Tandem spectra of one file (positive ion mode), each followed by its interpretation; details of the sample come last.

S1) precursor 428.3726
111.0766[0.037]
260.9128[0.035]
291.8892[0.044]
309.2808[0.880] "C20H37O2+"
310.2783[0.163]
428.3735[1.000] "precursor"
Best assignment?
Tentative composition C25H50NO4+. RT 6.2 min.

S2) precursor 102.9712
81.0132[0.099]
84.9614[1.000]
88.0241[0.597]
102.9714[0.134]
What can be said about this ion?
Likely inorganic or metal-containing ion. This scan alone may not settle the call. RT 6.2 min.

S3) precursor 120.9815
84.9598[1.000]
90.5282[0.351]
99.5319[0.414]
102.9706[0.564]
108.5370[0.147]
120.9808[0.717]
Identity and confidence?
Likely inorganic or metal-containing ion. This scan alone may not settle the call. RT 6.4 min.

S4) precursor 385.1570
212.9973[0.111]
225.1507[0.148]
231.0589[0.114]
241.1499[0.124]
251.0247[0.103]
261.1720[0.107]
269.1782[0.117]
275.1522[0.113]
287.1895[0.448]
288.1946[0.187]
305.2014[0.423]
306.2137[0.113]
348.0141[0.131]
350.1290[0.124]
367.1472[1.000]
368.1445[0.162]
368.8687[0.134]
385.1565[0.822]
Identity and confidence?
Precursor loses H2O to 367.1472, SO3 to 305.2014. RT 5.8 min.

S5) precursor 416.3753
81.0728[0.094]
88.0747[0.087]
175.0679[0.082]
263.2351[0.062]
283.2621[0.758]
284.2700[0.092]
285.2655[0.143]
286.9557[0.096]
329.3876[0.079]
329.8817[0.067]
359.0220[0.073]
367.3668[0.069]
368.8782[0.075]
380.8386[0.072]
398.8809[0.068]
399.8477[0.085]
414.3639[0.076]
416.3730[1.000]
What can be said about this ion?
Formula candidates: C24H50NO4+ 0.09. Fragments with one fitting formula: 88.0747 C4H10NO+. RT 6.4 min.

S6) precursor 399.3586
296.2953[1.000] "C19H38NO+"
297.3012[0.281]
348.9004[0.044]
399.3560[0.192] "precursor"
Identity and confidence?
Tentative composition C23H47N2O3+. RT 5.9 min.
Candidates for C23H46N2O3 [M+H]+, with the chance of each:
- pendecamaine, CCCCCCCCCCCCCCCC(=O)NCCC[N+](C)(C)CC(=O)[O-] 47%
- none of these 53%

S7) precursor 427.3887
324.3258[1.000] "C21H42NO+"
325.3293[0.214]
427.3898[0.218] "precursor"
Identity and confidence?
[M+H]+ of C25H50N2O3; a weak lead is carboxymethyl-dimethyl-[3-(octadecanoylamino)propyl]azanium, CCCCCCCCCCCCCCCCCC(=O)NCCC[N+](C)(C)CC(=O)[O-] or something close to it. This scan alone may not settle the call. RT 6.4 min.
Candidates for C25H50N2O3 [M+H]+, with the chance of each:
- carboxymethyl-dimethyl-[3-(octadecanoylamino)propyl]azanium, CCCCCCCCCCCCCCCCCC(=O)NCCC[N+](C)(C)CC(=O)[O-] 55%
- CC(C)CCCCCCCCCCCCCCC(=O)NCCC[N+](C)(C)CC(=O)[O-] 4%
- none of these 41%

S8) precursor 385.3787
85.1036[0.063]
102.0528[0.050]
130.0523[0.121]
145.1016[0.042] "C11H13+"
148.0615[0.067]
151.1385[0.039]
233.0702[0.043]
245.8710[0.042]
260.9185[0.050]
289.1600[0.043]
317.9117[0.050]
324.3255[0.693] "C21H42NO+"
325.3296[0.220]
332.8555[0.054]
336.8946[0.080]
347.3412[0.043]
368.8851[0.075]
385.3768[1.000] "precursor"
Annotation?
Ion C23H49N2O2+, likely [M+H]+ of C23H48N2O2; structure open. This scan alone may not settle the call. RT 6.5 min.
Candidates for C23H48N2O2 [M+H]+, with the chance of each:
- N,N-dimethyl-3-(octadecanoylamino)propan-1-amine oxide, CCCCCCCCCCCCCCCCCC(=O)NCCC[N+](C)(C)[O-] 31%
- none of these 69%

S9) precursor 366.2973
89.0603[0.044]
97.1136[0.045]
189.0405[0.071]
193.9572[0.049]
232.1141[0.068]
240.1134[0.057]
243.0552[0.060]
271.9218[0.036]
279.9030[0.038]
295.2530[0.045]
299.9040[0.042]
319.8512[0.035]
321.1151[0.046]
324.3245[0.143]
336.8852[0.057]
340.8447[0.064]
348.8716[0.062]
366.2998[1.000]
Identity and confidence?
Ion formula C20H41NNaO3+; adduct and structure open. This ion alone may not settle the call. RT 6.5 min.

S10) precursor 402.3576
283.2628[0.722] "C18H35O2+"
284.2656[0.157]
402.3575[1.000] "precursor"
Which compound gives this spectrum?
[M]+ of C23H48NO4; probably 2-hexadecanoyloxyethyl-bis(2-hydroxyethyl)-methylazanium, CCCCCCCCCCCCCCCC(=O)OCC[N+](C)(CCO)CCO or a near isomer. RT 6.0 min.
Candidates, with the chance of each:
- 2-hexadecanoyloxyethyl-bis(2-hydroxyethyl)-methylazanium, CCCCCCCCCCCCCCCC(=O)OCC[N+](C)(CCO)CCO as [M]+ 70%
- 2-[2-[2-(methylamino)ethoxy]ethoxy]ethyl hexadecanoate, CCCCCCCCCCCCCCCC(=O)OCCOCCOCCNC as [M+H]+ 3%
- none of these 27%

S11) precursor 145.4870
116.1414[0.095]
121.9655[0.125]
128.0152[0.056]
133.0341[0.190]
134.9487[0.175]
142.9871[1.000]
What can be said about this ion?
Likely inorganic or metal-containing ion. This scan alone may not settle the call. RT 6.4 min.

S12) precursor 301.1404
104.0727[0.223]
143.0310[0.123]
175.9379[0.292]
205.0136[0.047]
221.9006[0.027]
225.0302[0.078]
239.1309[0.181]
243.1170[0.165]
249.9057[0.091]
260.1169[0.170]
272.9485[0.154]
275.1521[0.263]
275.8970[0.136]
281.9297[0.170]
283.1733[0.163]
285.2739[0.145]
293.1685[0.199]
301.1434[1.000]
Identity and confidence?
Ion formula C16H22NaO4+; adduct and structure open. This ion alone may not settle the call. Much of the strong signal is not assigned to this ion. RT 6.3 min.

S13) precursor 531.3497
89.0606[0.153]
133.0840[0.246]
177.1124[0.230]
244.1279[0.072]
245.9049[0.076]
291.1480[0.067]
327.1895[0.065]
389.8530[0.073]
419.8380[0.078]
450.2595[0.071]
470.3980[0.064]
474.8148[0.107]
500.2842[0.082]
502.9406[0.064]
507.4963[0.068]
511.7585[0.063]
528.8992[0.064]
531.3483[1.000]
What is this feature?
Ion formula C26H52NaO9+; adduct and structure open. This ion alone may not settle the call. RT 6.3 min.

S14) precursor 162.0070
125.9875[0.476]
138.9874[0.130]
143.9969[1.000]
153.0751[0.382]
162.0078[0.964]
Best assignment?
Likely inorganic or metal-containing ion. This scan alone may not settle the call. RT 6.4 min.

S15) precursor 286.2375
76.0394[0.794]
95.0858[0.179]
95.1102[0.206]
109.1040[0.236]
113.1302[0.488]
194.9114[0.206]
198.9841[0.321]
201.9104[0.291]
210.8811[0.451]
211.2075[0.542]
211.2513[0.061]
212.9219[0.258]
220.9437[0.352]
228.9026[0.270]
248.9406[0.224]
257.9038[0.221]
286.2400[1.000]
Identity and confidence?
[M+H]+ of C16H31NO3: Gly-C14:0, CCCCCCCCCCCCCC(=O)NCC(=O)O, or an isomer much like it. Much of the strong signal is not assigned to this ion. RT 6.1 min.

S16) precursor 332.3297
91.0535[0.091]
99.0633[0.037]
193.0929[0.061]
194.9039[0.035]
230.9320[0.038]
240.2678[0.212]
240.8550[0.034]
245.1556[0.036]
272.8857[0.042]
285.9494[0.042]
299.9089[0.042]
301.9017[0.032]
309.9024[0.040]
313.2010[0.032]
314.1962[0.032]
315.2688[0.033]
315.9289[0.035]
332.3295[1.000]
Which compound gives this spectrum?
[M]+ of C23H42N; a weak lead is Benzyl-dimethyl-tetradecylammonium, CCCCCCCCCCCCCC[N+](C)(C)Cc1ccccc1 or something close to it. RT 6.2 min.

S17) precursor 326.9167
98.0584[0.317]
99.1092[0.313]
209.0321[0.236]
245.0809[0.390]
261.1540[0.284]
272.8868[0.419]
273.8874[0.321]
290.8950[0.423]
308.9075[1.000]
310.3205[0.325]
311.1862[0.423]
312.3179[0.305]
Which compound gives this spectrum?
Precursor loses H2O to 308.9075, 2 H2O to 290.8950, 3 H2O to 272.8868. RT 6.2 min.

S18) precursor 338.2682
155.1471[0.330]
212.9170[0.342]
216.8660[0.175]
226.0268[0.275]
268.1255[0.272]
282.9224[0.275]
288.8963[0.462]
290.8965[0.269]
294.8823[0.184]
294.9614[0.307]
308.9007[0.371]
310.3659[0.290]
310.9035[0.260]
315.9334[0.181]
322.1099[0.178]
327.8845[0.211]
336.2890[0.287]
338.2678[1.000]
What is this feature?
Tentative composition C20H36NO3+. This scan alone may not settle the call. Much of the strong signal is not assigned to this ion. RT 5.8 min.

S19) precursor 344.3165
268.2648[1.000] "C17H34NO+"
269.2657[0.189]
344.3160[0.358] "precursor"
Which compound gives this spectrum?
Ion C20H42NO3+, likely [M+H]+ of C20H41NO3; structure open. Class: Fatty Acyls. This scan alone may not settle the call. RT 6.5 min.

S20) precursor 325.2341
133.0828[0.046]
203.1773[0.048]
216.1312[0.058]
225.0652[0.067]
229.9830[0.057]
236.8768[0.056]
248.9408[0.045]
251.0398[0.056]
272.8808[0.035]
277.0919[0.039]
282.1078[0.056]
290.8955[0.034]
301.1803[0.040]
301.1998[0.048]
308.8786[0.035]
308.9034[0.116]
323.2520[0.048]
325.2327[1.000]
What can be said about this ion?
Ion formula C17H34NaO4+; adduct and structure open. This ion alone may not settle the call. RT 6.5 min.

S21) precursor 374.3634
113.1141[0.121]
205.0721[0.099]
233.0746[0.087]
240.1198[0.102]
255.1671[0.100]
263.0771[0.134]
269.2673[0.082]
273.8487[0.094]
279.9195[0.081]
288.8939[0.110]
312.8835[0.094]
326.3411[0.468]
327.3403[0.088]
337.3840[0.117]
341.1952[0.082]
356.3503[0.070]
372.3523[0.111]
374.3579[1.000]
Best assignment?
Formula candidates: C22H48NO3+ 0.14. Precursor loses H2O to 356.3503. RT 6.4 min.

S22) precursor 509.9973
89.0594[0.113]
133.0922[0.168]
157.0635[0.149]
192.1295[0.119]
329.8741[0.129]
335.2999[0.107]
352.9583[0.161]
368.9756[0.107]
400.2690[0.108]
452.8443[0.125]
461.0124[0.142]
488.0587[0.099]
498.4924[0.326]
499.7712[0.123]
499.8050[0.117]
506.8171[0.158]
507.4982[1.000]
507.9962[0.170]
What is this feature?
Precursor loses C2H8NO4P to 368.9756. Fragments with one fitting formula: 89.0594 C4H9O2+. RT 6.1 min.

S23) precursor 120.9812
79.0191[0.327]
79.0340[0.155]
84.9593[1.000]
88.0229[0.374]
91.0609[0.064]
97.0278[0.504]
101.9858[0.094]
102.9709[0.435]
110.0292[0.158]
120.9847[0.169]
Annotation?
Likely inorganic or metal-containing ion. This scan alone may not settle the call. RT 6.2 min.

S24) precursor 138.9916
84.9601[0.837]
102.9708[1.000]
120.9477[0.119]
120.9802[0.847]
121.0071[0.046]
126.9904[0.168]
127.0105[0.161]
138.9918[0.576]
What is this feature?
Probably not a sample metabolite as such: calcium adduct ion, CaCH7O5+. RT 6.2 min.

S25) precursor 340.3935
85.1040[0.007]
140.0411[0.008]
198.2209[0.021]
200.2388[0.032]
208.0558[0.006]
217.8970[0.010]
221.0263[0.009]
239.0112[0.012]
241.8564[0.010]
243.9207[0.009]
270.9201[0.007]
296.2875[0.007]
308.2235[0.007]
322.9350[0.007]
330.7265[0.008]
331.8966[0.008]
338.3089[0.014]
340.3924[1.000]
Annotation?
Tentative composition C23H50N+. This scan alone may not settle the call. RT 6.7 min.

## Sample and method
Species: Homo sapiens
Acquired on: maXis
Extract: ethanol-water 1:1
Clinical group: healthy
Method: C18 reverse phase, ESI positive, maXis
Material: facial skin swab
Study: Shiseido skin samples
Keywords: skin, beauty products
